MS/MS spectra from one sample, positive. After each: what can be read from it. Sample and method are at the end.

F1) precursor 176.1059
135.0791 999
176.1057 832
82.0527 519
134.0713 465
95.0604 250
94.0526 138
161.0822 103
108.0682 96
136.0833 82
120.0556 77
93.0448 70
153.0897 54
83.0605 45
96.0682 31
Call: Low-mass fragments fit 161.0822 C8H9N4+, 134.0713 C7H8N3+, 120.0556 C6H6N3+. Formula: undetermined. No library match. tR 8.8 min.

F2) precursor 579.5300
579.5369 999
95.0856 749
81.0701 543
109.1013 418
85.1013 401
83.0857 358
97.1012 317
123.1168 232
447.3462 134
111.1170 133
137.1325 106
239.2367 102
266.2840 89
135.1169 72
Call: Low-mass fragments fit 137.1325 C10H17+, 111.1170 C8H15+, 109.1013 C8H13+, 97.1012 C7H13+, 95.0856 C7H11+, 85.1013 C6H13+, 83.0857 C6H11+, 81.0701 C6H9+. Formula: undetermined. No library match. tR 8.8 min.

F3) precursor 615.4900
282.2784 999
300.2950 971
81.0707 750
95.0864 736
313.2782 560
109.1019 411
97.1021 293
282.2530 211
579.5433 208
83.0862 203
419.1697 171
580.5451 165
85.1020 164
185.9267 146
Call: Low-mass fragments fit 109.1019 C8H13+, 95.0864 C7H11+, 85.1020 C6H13+, 83.0862 C6H11+, 81.0707 C6H9+. Formula: undetermined. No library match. tR 8.8 min.

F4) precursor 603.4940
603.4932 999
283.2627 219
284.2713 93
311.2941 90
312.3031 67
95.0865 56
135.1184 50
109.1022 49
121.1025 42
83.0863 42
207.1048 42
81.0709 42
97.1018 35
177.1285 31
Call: Best ion formula, uncertain: C36H68NaO5+. Another ion of the same compound would help confirm this. tR 8.6 min.
Fragment ions: 81.0709 C6H9+; 83.0863 C6H11+; 95.0865 C7H11+; 97.1018 C7H13+; 109.1022 C8H13+; 177.1285 C12H17O+; 283.2627 C18H35O2+; 311.2941 C20H39O2+; 603.4932 C36H68NaO5+ precursor

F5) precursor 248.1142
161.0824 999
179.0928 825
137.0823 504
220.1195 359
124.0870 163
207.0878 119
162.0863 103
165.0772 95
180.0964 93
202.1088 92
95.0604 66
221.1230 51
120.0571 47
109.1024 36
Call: Best ion formula, uncertain: C11H14N5O2+. tR 8.9 min.
Fragment ions: 95.0604 C5H7N2+; 124.0870 C6H10N3+; 137.0823 C6H9N4+; 161.0824 C8H9N4+; 165.0772 C7H9N4O+; 179.0928 C8H11N4O+; 202.1088 C10H12N5+; 207.0878 C9H11N4O2+; 220.1195 C10H14N5O+

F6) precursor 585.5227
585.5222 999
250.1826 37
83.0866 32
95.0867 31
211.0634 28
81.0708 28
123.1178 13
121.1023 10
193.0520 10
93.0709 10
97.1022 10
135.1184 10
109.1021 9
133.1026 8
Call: Formula: undetermined. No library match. tR 8.7 min.

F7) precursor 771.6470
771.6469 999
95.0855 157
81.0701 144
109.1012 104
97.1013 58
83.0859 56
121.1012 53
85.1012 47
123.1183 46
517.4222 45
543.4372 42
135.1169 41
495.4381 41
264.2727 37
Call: Ion C47H88NaO6+, likely [M+Na]+ of C47H88O6; structure open. Likely class: Glycerolipids. A better scan would help confirm this. tR 8.6 min.
Fragment ions: 81.0701 C6H9+; 83.0859 C6H11+; 85.1012 C6H13+; 95.0855 C7H11+; 97.1013 C7H13+; 109.1012 C8H13+; 495.4381 C29H60NaO4+; 517.4222 C31H58NaO4+; 543.4372 C33H60NaO4+; 771.6469 C47H88NaO6+ precursor

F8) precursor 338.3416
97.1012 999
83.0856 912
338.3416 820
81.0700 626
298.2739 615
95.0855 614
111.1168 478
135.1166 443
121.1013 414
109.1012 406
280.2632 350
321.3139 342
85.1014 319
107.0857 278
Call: Ion C22H44NO+, likely [M+H]+ of C22H43NO; structure open. Likely class: Fatty Acyls. tR 8.8 min.
Fragment ions: 81.0700 C6H9+; 83.0856 C6H11+; 85.1014 C6H13+; 95.0855 C7H11+; 97.1012 C7H13+; 107.0857 C8H11+; 109.1012 C8H13+; 111.1168 C8H15+; 280.2632 C18H34NO+; 338.3416 C22H44NO+ precursor

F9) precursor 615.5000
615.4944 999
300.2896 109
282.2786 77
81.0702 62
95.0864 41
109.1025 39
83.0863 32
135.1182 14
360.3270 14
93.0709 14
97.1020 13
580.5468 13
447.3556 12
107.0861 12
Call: Low-mass fragments fit 107.0861 C8H11+, 97.1020 C7H13+, 95.0864 C7H11+, 83.0863 C6H11+, 81.0702 C6H9+. Formula: undetermined. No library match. tR 8.7 min.

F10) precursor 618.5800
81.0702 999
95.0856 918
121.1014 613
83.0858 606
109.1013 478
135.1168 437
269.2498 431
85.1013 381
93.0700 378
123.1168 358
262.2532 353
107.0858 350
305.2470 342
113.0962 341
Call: Low-mass fragments fit 113.0962 C7H13O+, 109.1013 C8H13+, 107.0858 C8H11+, 95.0856 C7H11+, 93.0700 C7H9+, 85.1013 C6H13+, 83.0858 C6H11+, 81.0702 C6H9+. Candidate ion formulas, none certain: C40H76NO3+, score 0.31. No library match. tR 8.6 min.

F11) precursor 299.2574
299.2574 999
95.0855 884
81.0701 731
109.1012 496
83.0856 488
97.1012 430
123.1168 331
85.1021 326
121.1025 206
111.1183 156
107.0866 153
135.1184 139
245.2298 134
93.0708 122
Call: Best ion formula, uncertain: C18H35O3+. tR 8.8 min.
Fragment ions: 81.0701 C6H9+; 83.0856 C6H11+; 85.1021 C6H13+; 93.0708 C7H9+; 95.0855 C7H11+; 97.1012 C7H13+; 109.1012 C8H13+; 299.2574 C18H35O3+ precursor

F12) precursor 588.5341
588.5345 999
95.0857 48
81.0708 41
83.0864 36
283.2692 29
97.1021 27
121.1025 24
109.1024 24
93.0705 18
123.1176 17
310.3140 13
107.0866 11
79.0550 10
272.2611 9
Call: Tentatively the lipid Cer 36:1;O2 (C36H71NO3, [M+Na]+). Another ion of the same compound would help confirm this. tR 8.9 min.
Fragment ions: 79.0550 C6H7+; 81.0708 C6H9+; 83.0864 C6H11+; 93.0705 C7H9+; 95.0857 C7H11+; 97.1021 C7H13+; 107.0866 C8H11+; 588.5345 C36H71NNaO3+ precursor

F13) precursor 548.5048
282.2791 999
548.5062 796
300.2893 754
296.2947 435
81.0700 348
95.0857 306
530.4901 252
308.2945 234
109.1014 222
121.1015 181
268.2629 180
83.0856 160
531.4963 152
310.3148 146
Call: Candidate ion formulas, none certain: C35H66NO3+, score 0.59. If right, neutral C35H65NO3, [M+H]+. Assuming C35H66NO3+: peaks explained: 308.2945 C20H38NO+, 300.2893 C18H38NO2+, 296.2947 C19H38NO+, 282.2791 C18H36NO+, 268.2629 C17H34NO+, 109.1014 C8H13+, 95.0857 C7H11+, 83.0856 C6H11+, 81.0700 C6H9+. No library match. tR 8.6 min.

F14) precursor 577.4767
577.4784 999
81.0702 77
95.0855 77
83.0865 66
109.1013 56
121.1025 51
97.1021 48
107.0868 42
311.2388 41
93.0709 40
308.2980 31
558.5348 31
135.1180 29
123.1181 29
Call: Low-mass fragments fit 109.1013 C8H13+, 95.0855 C7H11+, 81.0702 C6H9+. Formula: undetermined. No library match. tR 8.5 min.

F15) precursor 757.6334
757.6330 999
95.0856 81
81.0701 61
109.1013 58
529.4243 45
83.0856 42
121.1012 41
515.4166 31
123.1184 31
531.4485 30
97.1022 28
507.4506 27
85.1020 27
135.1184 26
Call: Ion C46H86NaO6+, likely [M+Na]+ of C46H86O6; structure open. tR 8.6 min.
Fragment ions: 81.0701 C6H9+; 83.0856 C6H11+; 85.1020 C6H13+; 95.0856 C7H11+; 97.1022 C7H13+; 109.1013 C8H13+; 529.4243 C32H58NaO4+; 757.6330 C46H86NaO6+ precursor

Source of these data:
MS platform: Q Exactive
Study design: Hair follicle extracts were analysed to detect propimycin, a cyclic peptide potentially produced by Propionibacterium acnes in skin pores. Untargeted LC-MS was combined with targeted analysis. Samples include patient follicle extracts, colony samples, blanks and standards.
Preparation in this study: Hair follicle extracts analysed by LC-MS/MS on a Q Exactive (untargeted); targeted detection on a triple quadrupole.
Run type: standard
Title: hair follicles propimycin detection
Repository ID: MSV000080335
